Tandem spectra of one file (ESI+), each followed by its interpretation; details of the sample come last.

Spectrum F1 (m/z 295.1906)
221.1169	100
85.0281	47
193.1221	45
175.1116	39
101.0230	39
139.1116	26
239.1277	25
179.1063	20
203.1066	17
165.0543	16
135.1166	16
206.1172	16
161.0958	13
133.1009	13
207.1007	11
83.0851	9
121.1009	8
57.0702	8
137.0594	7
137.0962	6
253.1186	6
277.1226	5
Likely formula C17H26O4 ([M+H]+, ion C17H27O4+). Confidence 0.86. Observed at 5.0 min.
Peak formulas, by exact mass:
- 57.0702 C4H9+
- 83.0851 C6H11+
- 85.0281 C4H5O2+
- 101.0230 C4H5O3+ (loss of C13H22O)
- 121.1009 C9H13+ (loss of C8H14O4)
- 133.1009 C10H13+ (loss of C7H14O4)
- 135.1166 C10H15+ (loss of C7H12O4)
- 137.0594 C8H9O2+ (loss of C9H18O2)
- 137.0962 C9H13O+ (loss of C8H14O3)
- 139.1116 C9H15O+ (loss of C8H12O3)
- 161.0958 C11H13O+ (loss of C6H14O3)
- 165.0543 C9H9O3+ (loss of C8H18O)
- 175.1116 C12H15O+ (loss of C5H12O3)
- 179.1063 C11H15O2+ (loss of C6H12O2)
- 193.1221 C12H17O2+ (loss of C5H10O2)
- 207.1007 C12H15O3+ (loss of C5H12O)
- 221.1169 C13H17O3+ (loss of C4H10O)
- 239.1277 C13H19O4+ (loss of C4H8)

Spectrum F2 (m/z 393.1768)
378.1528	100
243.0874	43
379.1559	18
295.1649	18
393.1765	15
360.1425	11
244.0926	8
Likely Cc1cc2c(cc1C)N(CC(O)C(O)C(O)CO)c1[nH]c(=O)[nH]c(=O)c1N2C (C18H24N4O6, [M+H]+). Confidence 0.71. Observed at 7.3 min.
Structure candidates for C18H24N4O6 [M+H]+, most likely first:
- Cc1cc2c(cc1C)N(CC(O)C(O)C(O)CO)c1[nH]c(=O)[nH]c(=O)c1N2C 0.71
- something else 0.29
Peak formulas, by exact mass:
- 243.0874 C12H11N4O2+ (loss of C6H14O4)
- 295.1649 C15H23N2O4+ (loss of C3H2N2O2)
- 360.1425 C17H20N4O5+•
- 378.1528 C17H22N4O6+•
- 393.1765 C18H25N4O6+ precursor

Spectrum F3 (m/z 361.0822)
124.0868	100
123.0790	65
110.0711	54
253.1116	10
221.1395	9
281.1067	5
Small ions: 124.0868 C6H10N3+, 110.0711 C5H8N3+. Candidate ion formulas, none certain: C12H19N4O5P2+, score 0.09. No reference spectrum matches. Observed at 5.1 min.

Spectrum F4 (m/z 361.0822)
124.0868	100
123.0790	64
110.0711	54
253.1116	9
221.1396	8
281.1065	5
Small ions: 124.0868 C6H10N3+, 110.0711 C5H8N3+. Candidate ion formulas, none certain: C12H19N4O5P2+, score 0.11. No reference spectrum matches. Observed at 5.1 min.

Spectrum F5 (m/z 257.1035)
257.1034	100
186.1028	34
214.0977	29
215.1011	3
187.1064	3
Likely Lumiflavin, Cc1cc2nc3c(O)nc(=O)nc-3n(C)c2cc1C (C13H12N4O2, [M+H]+). Confidence 0.79. Observed at 6.4 min.
Structure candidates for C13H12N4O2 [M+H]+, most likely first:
- Lumiflavin, Cc1cc2nc3c(O)nc(=O)nc-3n(C)c2cc1C 0.79
- something else 0.21
Peak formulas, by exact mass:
- 186.1028 C11H12N3+ (loss of C2HNO2)
- 214.0977 C12H12N3O+ (loss of HNCO)
- 257.1034 C13H13N4O2+ precursor

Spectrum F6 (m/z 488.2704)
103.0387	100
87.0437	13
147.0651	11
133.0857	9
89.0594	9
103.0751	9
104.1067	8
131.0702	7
Likely formula C20H38O12 ([M+NH4]+, ion C20H42NO12+). Confidence 0.89. Observed at 5.9 min.
Structure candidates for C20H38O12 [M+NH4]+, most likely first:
- CCOC(=O)COCCOCCOCCOCCOCCOCCOCCOCC(=O)O (in silico) 0.15
- COC(=O)CCOCCOCCOCCOCCOCCOCCOCCOCC(=O)O 0.13
- COC(=O)COCCOCCOCCOCCOCCOCCOCCOCC(=O)OC 0.04
- CC(=O)OCCOCCOCCOCCOCCOCCOCCOCCOCC(=O)O 0.03
- something else 0.65
Peak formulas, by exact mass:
- 87.0437 C4H7O2+
- 89.0594 C4H9O2+
- 103.0387 C4H7O3+
- 103.0751 C5H11O2+
- 131.0702 C6H11O3+
- 133.0857 C6H13O3+
- 147.0651 C6H11O4+

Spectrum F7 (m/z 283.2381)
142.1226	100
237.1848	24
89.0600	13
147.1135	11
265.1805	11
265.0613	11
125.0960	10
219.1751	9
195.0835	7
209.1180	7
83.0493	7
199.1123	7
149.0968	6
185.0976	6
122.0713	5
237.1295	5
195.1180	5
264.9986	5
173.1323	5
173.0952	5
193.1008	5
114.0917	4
Tentative composition C16H31N2O2+. Confidence 0.54. Observed at 6.1 min.
Peak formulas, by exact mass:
- 83.0493 C5H7O+
- 114.0917 C6H12NO+ (loss of C10H19NO)
- 125.0960 C8H13O+ (loss of C8H18N2O)
- 142.1226 C8H16NO+ (loss of C8H15NO)
- 147.1135 C6H15N2O2+ (loss of C10H16)
- 149.0968 C10H13O+ (loss of C6H18N2O)
- 173.1323 C13H17+ (loss of C3H14N2O2)
- 237.1848 C15H25O2+ (loss of CH6N2)

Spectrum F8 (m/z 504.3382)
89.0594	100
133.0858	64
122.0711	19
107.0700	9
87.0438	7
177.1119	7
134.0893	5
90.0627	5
Likely formula C22H46O11 ([M+NH4]+, ion C22H50NO11+). Class: Organooxygen compounds. Confidence 0.86. Observed at 6.1 min.
Structure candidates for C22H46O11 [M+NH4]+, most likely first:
- CCOCCOCCOCCOCCOCCOCCOCCOCCOCCOCCO 0.10
- OCCOCCOCCOCCOCCCCOCCOCCOCCOCCOCCO 0.07
- something else 0.83
Peak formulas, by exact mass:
- 87.0438 C4H7O2+
- 89.0594 C4H9O2+
- 107.0700 C4H11O3+
- 133.0858 C6H13O3+
- 177.1119 C8H17O4+

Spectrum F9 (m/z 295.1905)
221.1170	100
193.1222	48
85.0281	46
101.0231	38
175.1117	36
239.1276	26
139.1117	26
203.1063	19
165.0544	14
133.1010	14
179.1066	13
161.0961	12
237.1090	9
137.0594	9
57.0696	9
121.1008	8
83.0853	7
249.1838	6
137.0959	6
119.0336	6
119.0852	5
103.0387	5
Likely formula C17H26O4 ([M+H]+, ion C17H27O4+). Confidence 0.87. Observed at 5.7 min.
Peak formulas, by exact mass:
- 57.0696 C4H9+
- 83.0853 C6H11+
- 85.0281 C4H5O2+
- 101.0231 C4H5O3+ (loss of C13H22O)
- 103.0387 C4H7O3+ (loss of C13H20O)
- 119.0336 C4H7O4+ (loss of C13H20)
- 119.0852 C9H11+ (loss of C8H16O4)
- 121.1008 C9H13+ (loss of C8H14O4)
- 133.1010 C10H13+ (loss of C7H14O4)
- 137.0594 C8H9O2+ (loss of C9H18O2)
- 137.0959 C9H13O+ (loss of C8H14O3)
- 139.1117 C9H15O+ (loss of C8H12O3)
- 161.0961 C11H13O+ (loss of C6H14O3)
- 165.0544 C9H9O3+ (loss of C8H18O)
- 175.1117 C12H15O+ (loss of C5H12O3)
- 179.1066 C11H15O2+ (loss of C6H12O2)
- 193.1222 C12H17O2+ (loss of C5H10O2)
- 221.1170 C13H17O3+ (loss of C4H10O)
- 239.1276 C13H19O4+ (loss of C4H8)
- 249.1838 C16H25O2+ (loss of CH2O2)

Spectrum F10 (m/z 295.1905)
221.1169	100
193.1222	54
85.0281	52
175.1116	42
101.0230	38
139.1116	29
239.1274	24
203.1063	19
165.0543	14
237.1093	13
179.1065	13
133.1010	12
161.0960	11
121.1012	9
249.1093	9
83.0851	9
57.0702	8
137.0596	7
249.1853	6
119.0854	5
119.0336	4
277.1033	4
Likely formula C17H26O4 ([M+H]+, ion C17H27O4+). Confidence 0.87. Observed at 5.4 min.
Peak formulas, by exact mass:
- 57.0702 C4H9+
- 83.0851 C6H11+
- 85.0281 C4H5O2+
- 101.0230 C4H5O3+ (loss of C13H22O)
- 119.0336 C4H7O4+ (loss of C13H20)
- 119.0854 C9H11+ (loss of C8H16O4)
- 121.1012 C9H13+ (loss of C8H14O4)
- 133.1010 C10H13+ (loss of C7H14O4)
- 137.0596 C8H9O2+ (loss of C9H18O2)
- 139.1116 C9H15O+ (loss of C8H12O3)
- 161.0960 C11H13O+ (loss of C6H14O3)
- 165.0543 C9H9O3+ (loss of C8H18O)
- 175.1116 C12H15O+ (loss of C5H12O3)
- 179.1065 C11H15O2+ (loss of C6H12O2)
- 193.1222 C12H17O2+ (loss of C5H10O2)
- 221.1169 C13H17O3+ (loss of C4H10O)
- 239.1274 C13H19O4+ (loss of C4H8)
- 249.1853 C16H25O2+ (loss of CH2O2)

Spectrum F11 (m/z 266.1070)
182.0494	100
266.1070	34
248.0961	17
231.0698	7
Likely CSc1nc(NCC=C(C)CO)c2[nH]cnc2n1 (C11H15N5OS, [M+H]+). Confidence 0.80. Observed at 6.7 min.
Structure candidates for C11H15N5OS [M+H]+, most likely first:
- CSc1nc(NCC=C(C)CO)c2[nH]cnc2n1 0.80
- something else 0.20
Peak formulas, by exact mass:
- 182.0494 C6H8N5S+ (piece *Nc1nc(SC)nc2nc[nH]c12)
- 231.0698 C11H11N4S+ (loss of H2O + NH3)
- 248.0961 C11H14N5S+ (loss of H2O)
- 266.1070 C11H16N5OS+ precursor

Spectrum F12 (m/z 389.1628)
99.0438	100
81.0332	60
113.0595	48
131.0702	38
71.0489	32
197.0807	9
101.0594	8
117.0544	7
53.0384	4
Small ions: 131.0702 C6H11O3+, 117.0544 C5H9O3+, 113.0595 C6H9O2+, 101.0594 C5H9O2+, 99.0438 C5H7O2+, 81.0332 C5H5O+, 71.0489 C4H7O+. Candidate ion formulas, none certain: C18H29O7S+, score 0.30; C21H26ClN2O3+, score 0.22; C20H26N2O4P+, score 0.14. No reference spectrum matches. Observed at 5.4 min.

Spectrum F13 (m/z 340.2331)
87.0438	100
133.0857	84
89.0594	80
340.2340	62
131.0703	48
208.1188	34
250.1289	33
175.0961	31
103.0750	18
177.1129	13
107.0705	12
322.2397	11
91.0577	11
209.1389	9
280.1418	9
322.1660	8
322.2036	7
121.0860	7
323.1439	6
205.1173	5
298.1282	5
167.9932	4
Likely formula C15H30O7 ([M+NH4]+, ion C15H34NO7+). Confidence 0.85. Observed at 5.5 min.
Peak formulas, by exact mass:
- 87.0438 C4H7O2+
- 89.0594 C4H9O2+
- 103.0750 C5H11O2+
- 107.0705 C4H11O3+
- 121.0860 C5H13O3+
- 131.0703 C6H11O3+
- 133.0857 C6H13O3+
- 175.0961 C8H15O4+ (loss of C7H19NO3)
- 209.1389 C9H21O5+ (loss of C6H13NO2)
- 340.2340 C15H34NO7+ precursor

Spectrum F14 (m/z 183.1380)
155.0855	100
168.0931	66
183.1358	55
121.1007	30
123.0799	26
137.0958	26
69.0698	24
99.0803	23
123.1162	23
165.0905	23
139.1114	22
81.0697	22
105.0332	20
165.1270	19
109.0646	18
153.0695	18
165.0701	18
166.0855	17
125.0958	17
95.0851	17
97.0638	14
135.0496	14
Likely formula C11H18O2 ([M+H]+, ion C11H19O2+). Confidence 0.80. Observed at 6.7 min.
Peak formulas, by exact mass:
- 69.0698 C5H9+ (loss of C6H10O2)
- 81.0697 C6H9+ (loss of C5H10O2)
- 95.0851 C7H11+ (loss of C4H8O2)
- 97.0638 C6H9O+ (loss of C5H10O)
- 99.0803 C6H11O+ (loss of C5H8O)
- 109.0646 C7H9O+ (loss of C4H10O)
- 121.1007 C9H13+ (loss of C2H6O2)
- 123.0799 C8H11O+ (loss of C3H8O)
- 123.1162 C9H15+ (loss of C2H4O2)
- 125.0958 C8H13O+ (loss of C3H6O)
- 137.0958 C9H13O+ (loss of C2H6O)
- 139.1114 C9H15O+ (loss of C2H4O)
- 165.1270 C11H17O+ (loss of H2O)
- 183.1358 C11H19O2+ precursor

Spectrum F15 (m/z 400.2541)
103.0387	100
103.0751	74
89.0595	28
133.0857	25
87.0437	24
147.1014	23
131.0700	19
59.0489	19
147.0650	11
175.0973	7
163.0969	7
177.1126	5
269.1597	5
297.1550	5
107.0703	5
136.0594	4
Tentatively CCOC(=O)COCCOCCOCCOCCOCCOCCOC or a related isomer (C17H34O9, [M+NH4]+). Class: Carboxylic acids and derivatives. Confidence 0.51. Observed at 5.9 min.
Structure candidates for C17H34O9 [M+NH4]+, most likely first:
- CCOCCOCCOCCOCCOCCOCCOCC(=O)OC 0.14
- CCOC(=O)COCCOCCOCCOCCOCCOCCOC 0.12
- something else 0.74
Peak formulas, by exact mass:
- 59.0489 C3H7O+
- 87.0437 C4H7O2+
- 89.0595 C4H9O2+
- 103.0387 C4H7O3+
- 103.0751 C5H11O2+
- 107.0703 C4H11O3+
- 131.0700 C6H11O3+
- 133.0857 C6H13O3+
- 147.0650 C6H11O4+
- 147.1014 C7H15O3+
- 163.0969 C7H15O4+
- 177.1126 C8H17O4+
- 269.1597 C11H25O7+ (loss of C6H13NO2)
- 297.1550 C12H25O8+ (loss of C5H13NO)

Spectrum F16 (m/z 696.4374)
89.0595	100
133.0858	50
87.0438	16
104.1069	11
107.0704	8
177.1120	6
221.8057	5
Likely HO-PEG15-OH, OCCOCCOCCOCCOCCOCCOCCOCCOCCOCCOCCOCCOCCOCCOCCO (C30H62O16, [M+NH4]+). Confidence 0.87. Observed at 7.8 min.
Structure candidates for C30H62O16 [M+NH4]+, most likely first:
- HO-PEG15-OH, OCCOCCOCCOCCOCCOCCOCCOCCOCCOCCOCCOCCOCCOCCOCCO 0.87
- something else 0.13
Peak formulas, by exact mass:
- 87.0438 C4H7O2+
- 89.0595 C4H9O2+ (piece *CCOCCO)
- 107.0704 C4H11O3+ (piece *OCCOCCO)
- 133.0858 C6H13O3+ (piece *CCOCCOCCO)
- 177.1120 C8H17O4+ (piece *CCOCCOCCOCCO)

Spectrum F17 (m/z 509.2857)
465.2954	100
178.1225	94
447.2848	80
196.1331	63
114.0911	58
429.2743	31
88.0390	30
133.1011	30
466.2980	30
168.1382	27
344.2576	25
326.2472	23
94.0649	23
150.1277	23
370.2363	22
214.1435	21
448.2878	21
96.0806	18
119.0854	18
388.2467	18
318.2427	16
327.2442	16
Losses from the precursor: CO2 to 465.2954. Candidate ion formulas, none certain: C26H41N2O8+, score 0.70. If C26H41N2O8+: main product ions: 465.2954 C25H41N2O6+, 447.2848 C25H39N2O5+, 429.2743 C25H37N2O4+, 388.2467 C23H34NO4+, 370.2363 C23H32NO3+, 344.2576 C22H34NO2+, 326.2472 C22H32NO+, 318.2427 C20H32NO2+, 214.1435 C11H20NO3+, 196.1331 C11H18NO2+, 178.1225 C11H16NO+, 168.1382 C10H18NO+, 150.1277 C10H16N+, 133.1011 C10H13+, 119.0854 C9H11+, 114.0911 C6H12NO+, 96.0806 C6H10N+, 94.0649 C6H8N+, 88.0390 C3H6NO2+. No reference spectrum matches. Observed at 7.2 min.

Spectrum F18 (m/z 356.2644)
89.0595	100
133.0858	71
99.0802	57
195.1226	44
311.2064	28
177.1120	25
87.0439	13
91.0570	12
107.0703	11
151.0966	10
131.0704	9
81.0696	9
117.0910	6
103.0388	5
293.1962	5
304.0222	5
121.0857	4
Tentative composition C16H38NO7+. This spectrum alone may not be enough to confirm it. Confidence 0.52. Observed at 5.5 min.
Peak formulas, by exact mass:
- 81.0696 C6H9+
- 87.0439 C4H7O2+
- 89.0595 C4H9O2+
- 99.0802 C6H11O+
- 103.0388 C4H7O3+
- 107.0703 C4H11O3+
- 117.0910 C6H13O2+
- 121.0857 C5H13O3+
- 131.0704 C6H11O3+
- 133.0858 C6H13O3+
- 151.0966 C6H15O4+
- 177.1120 C8H17O4+ (loss of C8H21NO3)
- 195.1226 C8H19O5+ (loss of C8H19NO2)
- 293.1962 C14H29O6+ (loss of C2H9NO)
- 311.2064 C14H31O7+ (loss of C2H7N)

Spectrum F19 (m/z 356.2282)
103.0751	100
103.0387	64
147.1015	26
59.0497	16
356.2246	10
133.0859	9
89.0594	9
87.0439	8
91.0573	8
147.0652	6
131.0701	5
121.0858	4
Tentative composition C15H34NO8+. Confidence 0.70. Observed at 5.2 min.
Structure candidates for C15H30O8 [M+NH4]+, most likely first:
- CCOC(=O)COCCOCCOCCOCCOCCOC 0.07
- COCCOCCOCCOCCOCCOCCC(=O)OC 0.03
- something else 0.90
Peak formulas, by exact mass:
- 59.0497 C3H7O+
- 87.0439 C4H7O2+
- 89.0594 C4H9O2+
- 103.0387 C4H7O3+
- 103.0751 C5H11O2+
- 121.0858 C5H13O3+
- 131.0701 C6H11O3+
- 133.0859 C6H13O3+
- 147.0652 C6H11O4+
- 147.1015 C7H15O3+
- 356.2246 C15H34NO8+ precursor

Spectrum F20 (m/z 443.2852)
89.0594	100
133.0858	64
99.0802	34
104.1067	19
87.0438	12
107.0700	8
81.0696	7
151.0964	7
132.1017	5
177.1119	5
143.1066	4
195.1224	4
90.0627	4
Likely formula C20H42O10 ([M+H]+, ion C20H43O10+). Confidence 0.90. Observed at 7.6 min.
Peak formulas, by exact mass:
- 81.0696 C6H9+
- 87.0438 C4H7O2+
- 89.0594 C4H9O2+
- 99.0802 C6H11O+
- 107.0700 C4H11O3+
- 133.0858 C6H13O3+
- 143.1066 C8H15O2+
- 151.0964 C6H15O4+
- 177.1119 C8H17O4+
- 195.1224 C8H19O5+

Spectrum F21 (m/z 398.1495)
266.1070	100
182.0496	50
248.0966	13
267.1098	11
Likely 2-Methylthioribosyl-trans-zeatin, CSc1nc(NCC=C(C)CO)c2ncn(C3OC(CO)C(O)C3O)c2n1 (C16H23N5O5S, [M+H]+). Confidence 0.71. Observed at 7.7 min.
Structure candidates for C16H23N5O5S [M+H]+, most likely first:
- 2-Methylthioribosyl-trans-zeatin, CSc1nc(NCC=C(C)CO)c2ncn(C3OC(CO)C(O)C3O)c2n1 0.71
- something else 0.29
Peak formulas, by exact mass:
- 182.0496 C6H8N5S+
- 248.0966 C11H14N5S+ (loss of C5H10O5)
- 266.1070 C11H16N5OS+ (piece *n1cnc2c(NCC=C(C)CO)nc(SC)nc21)

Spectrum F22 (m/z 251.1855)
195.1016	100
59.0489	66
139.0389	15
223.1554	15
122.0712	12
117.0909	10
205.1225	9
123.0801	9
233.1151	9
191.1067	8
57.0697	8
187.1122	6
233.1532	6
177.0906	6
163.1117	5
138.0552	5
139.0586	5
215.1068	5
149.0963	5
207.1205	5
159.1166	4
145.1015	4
Tentative composition C12H27O5+. A better scan would help confirm this. Observed at 6.7 min.

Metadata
Source: Ostreopsis
MS platform: LTQ Orbitrap Elite
Preparation in this study: Culture supernatant extracted by solid phase extraction on PPL at pH 2 or pH 8, eluted with methanol; LC-MS/MS on LTQ Orbitrap Elite, HCD 25 fragmentation in some runs.
Sample: extract: PPL solid phase extraction at pH 8; material: culture supernatant
Study: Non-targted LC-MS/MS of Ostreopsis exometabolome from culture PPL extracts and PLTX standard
Tags: Ostreopsis, DOM, exometabolome
Accession: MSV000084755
